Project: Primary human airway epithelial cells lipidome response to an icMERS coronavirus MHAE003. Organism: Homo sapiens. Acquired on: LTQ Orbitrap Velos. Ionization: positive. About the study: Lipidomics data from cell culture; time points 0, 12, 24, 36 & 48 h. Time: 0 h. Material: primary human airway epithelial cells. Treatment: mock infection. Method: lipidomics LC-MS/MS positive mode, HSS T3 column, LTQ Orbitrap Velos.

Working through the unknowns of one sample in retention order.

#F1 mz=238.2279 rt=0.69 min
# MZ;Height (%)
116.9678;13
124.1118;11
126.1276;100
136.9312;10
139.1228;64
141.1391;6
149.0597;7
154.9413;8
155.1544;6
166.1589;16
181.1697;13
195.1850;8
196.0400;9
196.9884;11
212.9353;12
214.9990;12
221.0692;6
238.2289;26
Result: Small ions: 166.1589 C11H20N+, 155.1544 C9H19N2+, 141.1391 C8H17N2+, 139.1228 C8H15N2+, 126.1276 C8H16N+, 124.1118 C8H14N+. Ranked ion formulas (unconfirmed): C14H28N3+ 0.20.

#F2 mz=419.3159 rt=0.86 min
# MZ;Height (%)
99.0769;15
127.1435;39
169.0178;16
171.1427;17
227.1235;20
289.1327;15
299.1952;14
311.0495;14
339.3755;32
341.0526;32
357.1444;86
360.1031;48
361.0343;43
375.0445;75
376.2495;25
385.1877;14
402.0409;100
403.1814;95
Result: Tentative composition C26H43O4+. Some main peaks are unassigned, so the spectrum may be mixed.

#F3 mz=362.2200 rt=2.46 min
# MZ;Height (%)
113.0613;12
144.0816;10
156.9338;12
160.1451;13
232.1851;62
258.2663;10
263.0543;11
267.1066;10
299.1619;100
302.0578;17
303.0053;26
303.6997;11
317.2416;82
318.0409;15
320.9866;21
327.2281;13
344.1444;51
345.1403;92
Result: Small ions: 160.1451 C7H18N3O+, 144.0816 C10H10N+.

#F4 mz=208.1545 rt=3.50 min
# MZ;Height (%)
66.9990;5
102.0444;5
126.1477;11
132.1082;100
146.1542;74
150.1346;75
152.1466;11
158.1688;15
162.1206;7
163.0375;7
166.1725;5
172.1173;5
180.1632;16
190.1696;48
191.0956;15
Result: The ion is C9H22NO4+. A better scan would help confirm this. Some main peaks are unassigned, so the spectrum may be mixed.

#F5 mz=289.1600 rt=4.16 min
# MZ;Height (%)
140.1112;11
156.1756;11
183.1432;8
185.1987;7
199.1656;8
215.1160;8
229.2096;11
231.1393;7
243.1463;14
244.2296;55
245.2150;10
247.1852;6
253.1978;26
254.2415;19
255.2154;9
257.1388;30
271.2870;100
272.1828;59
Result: Small ions: 156.1756 C10H22N+.

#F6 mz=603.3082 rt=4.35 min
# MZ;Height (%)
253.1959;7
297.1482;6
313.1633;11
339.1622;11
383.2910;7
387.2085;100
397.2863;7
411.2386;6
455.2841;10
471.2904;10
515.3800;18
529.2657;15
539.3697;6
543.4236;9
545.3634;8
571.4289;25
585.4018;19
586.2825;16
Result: Precursor loses NH3 to 586.2825. Ranked ion formulas (unconfirmed): C28H47N2O12+ 0.15; C35H43N2O7+ 0.09.

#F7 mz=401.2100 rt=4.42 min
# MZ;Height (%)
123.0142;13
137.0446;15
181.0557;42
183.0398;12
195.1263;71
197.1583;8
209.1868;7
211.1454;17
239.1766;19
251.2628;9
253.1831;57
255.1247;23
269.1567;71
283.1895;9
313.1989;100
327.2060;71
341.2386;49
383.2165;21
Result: Ranked ion formulas (unconfirmed): C19H33N2O5S+ 0.09.

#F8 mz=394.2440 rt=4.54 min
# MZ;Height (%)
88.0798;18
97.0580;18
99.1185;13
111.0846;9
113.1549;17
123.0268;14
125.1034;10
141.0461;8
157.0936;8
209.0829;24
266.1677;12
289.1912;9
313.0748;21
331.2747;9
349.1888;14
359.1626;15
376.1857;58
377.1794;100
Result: Precursor loses C2H7N to 349.1888.
